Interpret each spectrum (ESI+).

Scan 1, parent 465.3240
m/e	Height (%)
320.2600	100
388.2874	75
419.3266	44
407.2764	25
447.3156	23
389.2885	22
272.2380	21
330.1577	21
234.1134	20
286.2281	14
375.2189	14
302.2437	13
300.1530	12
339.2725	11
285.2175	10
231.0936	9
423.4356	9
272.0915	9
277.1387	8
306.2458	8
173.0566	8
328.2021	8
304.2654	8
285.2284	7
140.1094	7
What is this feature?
Candidate ion formulas, none certain: C26H46N2O3P+ (score 0.10, explains 51%). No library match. It comes off at 6.2 min.

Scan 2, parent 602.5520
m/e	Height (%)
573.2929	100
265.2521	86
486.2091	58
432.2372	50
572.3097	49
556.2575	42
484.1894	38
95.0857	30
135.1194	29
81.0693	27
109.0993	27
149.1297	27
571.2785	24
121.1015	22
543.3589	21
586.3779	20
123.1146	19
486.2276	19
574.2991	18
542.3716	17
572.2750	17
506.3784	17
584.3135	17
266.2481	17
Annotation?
Small ions: 121.1015 C9H13+, 95.0857 C7H11+, 81.0693 C6H9+. No formula scored well. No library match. It comes off at 6.2 min.

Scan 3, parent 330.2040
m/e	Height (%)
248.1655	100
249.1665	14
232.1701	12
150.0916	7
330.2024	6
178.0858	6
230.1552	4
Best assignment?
Small ions: 150.0916 C9H12NO+. Candidate ion formulas, none certain: C15H28N3O5+ (score 0.10, explains 44%). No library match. It comes off at 6.3 min.

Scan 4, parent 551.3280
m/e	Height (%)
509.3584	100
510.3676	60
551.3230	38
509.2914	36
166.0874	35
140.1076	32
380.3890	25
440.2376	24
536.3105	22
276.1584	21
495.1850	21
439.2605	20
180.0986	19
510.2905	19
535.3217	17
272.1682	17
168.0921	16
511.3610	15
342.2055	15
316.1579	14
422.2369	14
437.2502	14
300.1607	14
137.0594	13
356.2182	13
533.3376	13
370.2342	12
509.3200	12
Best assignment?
Small ions: 166.0874 C9H12NO2+, 140.1076 C8H14NO+. No formula scored well. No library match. It comes off at 6.3 min.

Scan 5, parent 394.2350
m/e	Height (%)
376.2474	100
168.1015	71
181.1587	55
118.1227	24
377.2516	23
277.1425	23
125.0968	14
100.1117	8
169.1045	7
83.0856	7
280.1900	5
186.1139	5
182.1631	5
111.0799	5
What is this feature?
Small ions: 125.0968 C8H13O+, 118.1227 C6H16NO+, 100.1117 C6H14N+, 83.0856 C6H11+. No formula scored well. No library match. It comes off at 6.4 min.

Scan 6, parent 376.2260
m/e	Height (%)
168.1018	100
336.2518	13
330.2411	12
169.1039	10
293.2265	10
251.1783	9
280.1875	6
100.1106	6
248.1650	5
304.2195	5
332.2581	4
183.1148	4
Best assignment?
Candidate ion formulas, none certain: C18H35NO5P+ (score 0.28, explains 57%). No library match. It comes off at 6.4 min.

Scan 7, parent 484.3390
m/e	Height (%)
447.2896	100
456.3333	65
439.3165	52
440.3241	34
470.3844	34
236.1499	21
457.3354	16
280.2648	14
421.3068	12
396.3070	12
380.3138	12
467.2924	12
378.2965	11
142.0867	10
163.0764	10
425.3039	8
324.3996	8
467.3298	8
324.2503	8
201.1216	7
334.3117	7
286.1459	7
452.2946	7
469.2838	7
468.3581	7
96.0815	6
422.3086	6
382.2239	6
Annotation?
Neutral losses: CH3NO to 439.3165. Small ions: 142.0867 C7H12NO2+, 96.0815 C6H10N+. No formula scored well. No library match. It comes off at 6.4 min.

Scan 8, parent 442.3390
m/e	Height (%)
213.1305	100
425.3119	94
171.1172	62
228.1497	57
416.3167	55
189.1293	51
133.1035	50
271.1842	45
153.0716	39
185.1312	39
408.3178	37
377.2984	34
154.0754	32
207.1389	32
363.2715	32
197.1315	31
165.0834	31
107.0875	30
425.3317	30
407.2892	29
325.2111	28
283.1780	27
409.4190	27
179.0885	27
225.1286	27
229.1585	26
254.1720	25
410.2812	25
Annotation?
Neutral losses: NH3 to 425.3119. Small ions: 171.1172 C13H15+. No formula scored well. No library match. It comes off at 6.6 min.

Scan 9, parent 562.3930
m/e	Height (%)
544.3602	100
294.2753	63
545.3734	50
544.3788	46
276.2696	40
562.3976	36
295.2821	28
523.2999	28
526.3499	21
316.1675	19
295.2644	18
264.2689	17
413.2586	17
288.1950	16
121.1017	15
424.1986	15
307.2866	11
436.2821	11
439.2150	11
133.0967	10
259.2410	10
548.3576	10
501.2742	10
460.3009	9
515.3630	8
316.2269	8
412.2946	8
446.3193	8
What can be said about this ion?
Small ions: 133.0967 C5H13N2O2+, 121.1017 C9H13+. No formula scored well. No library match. It comes off at 6.6 min.

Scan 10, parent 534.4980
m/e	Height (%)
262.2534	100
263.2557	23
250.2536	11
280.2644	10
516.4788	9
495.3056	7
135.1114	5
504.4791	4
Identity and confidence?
Candidate ion formulas, none certain: C33H64N3O2+ (score 0.28, explains 43%). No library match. It comes off at 6.7 min.

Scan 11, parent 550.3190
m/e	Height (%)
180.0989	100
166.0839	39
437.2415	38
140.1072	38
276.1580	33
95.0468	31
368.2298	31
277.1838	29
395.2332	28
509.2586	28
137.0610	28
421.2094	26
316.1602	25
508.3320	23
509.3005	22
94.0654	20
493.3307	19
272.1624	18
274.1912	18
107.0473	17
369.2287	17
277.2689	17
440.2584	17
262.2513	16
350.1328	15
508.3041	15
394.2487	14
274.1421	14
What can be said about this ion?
Small ions: 140.1072 C8H14NO+, 94.0654 C6H8N+. No formula scored well. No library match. It comes off at 6.7 min.

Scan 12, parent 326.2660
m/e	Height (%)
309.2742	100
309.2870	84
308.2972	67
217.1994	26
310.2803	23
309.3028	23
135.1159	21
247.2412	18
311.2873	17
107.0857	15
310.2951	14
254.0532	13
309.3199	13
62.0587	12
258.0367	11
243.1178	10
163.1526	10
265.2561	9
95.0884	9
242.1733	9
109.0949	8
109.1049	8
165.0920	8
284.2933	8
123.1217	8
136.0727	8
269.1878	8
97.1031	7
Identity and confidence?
Small ions: 107.0857 C8H11+. No formula scored well. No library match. It comes off at 6.8 min.

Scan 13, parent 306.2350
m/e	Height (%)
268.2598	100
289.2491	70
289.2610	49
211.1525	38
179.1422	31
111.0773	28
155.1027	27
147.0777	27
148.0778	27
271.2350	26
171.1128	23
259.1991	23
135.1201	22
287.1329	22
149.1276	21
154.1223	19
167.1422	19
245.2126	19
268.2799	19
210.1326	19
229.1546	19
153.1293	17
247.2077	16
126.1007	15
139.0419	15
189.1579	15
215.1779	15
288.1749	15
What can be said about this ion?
Likely siloxane background ion. This scan alone may not settle the call. Estimated probability 0.88. It comes off at 6.8 min.

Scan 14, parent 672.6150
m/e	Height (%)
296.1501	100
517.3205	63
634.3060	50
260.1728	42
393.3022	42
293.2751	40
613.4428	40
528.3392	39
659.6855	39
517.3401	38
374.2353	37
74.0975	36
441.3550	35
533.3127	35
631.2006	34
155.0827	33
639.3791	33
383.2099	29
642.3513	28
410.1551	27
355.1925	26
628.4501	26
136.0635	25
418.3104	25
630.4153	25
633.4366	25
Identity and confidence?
Tentative composition C40H82NO6+. It comes off at 7.0 min.

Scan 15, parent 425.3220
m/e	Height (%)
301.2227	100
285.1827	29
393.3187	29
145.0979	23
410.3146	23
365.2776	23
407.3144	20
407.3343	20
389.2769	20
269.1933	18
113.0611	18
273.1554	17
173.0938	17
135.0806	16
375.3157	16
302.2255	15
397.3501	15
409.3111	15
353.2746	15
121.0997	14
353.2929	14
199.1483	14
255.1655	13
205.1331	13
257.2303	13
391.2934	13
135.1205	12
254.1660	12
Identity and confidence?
Small ions: 145.0979 C6H13N2O2+, 135.0806 C9H11O+. No formula scored well. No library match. It comes off at 7.0 min.

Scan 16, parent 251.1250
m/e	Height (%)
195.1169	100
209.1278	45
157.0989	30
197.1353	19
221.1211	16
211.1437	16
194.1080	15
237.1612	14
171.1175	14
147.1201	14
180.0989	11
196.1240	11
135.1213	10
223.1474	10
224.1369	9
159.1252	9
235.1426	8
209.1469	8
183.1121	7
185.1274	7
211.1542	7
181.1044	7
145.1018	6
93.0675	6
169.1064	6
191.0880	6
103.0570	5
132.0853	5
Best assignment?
No formula scored well. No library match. It comes off at 7.1 min.

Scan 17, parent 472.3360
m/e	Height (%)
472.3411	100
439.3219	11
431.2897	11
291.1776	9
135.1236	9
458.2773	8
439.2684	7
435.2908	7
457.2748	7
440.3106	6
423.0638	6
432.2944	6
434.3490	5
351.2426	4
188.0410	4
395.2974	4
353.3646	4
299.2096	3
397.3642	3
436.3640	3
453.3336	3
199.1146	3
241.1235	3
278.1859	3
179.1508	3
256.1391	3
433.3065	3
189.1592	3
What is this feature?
Neutral losses: CH4O to 440.3106. No formula scored well. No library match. It comes off at 7.2 min.

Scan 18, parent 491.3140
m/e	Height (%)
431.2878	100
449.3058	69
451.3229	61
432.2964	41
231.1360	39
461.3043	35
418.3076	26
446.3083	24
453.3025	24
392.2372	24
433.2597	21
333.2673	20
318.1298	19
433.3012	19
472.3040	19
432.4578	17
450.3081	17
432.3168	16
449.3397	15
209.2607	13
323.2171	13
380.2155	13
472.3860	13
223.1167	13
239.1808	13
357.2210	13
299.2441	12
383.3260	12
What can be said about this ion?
Tentative composition C30H44NaO4+. It comes off at 7.3 min.

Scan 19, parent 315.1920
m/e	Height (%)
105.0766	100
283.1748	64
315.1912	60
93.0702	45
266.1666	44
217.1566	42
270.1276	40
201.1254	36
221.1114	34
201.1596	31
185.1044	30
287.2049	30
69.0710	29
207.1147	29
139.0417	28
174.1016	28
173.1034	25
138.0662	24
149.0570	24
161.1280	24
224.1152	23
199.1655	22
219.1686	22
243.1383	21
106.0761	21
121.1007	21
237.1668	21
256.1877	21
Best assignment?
Small ions: 138.0662 C6H8N3O+, 93.0702 C7H9+. No formula scored well. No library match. It comes off at 7.4 min.

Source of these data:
Organism or sample type: Lecanicillium psalliotae
Mass spectrometer: Xevo TQ MS
Study design: Pure cultures of the hyperparasitic fungus Lecanicillium psalliotae were grown on different solid substrates (oats, brown rice, white rice, coffee) to compare their metabolite profiles. Runs include blanks and a pooled QC.
Medium: brown rice
Strain: H35
Dataset: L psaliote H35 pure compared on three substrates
Tags: Hyperparasite fungi
Accession: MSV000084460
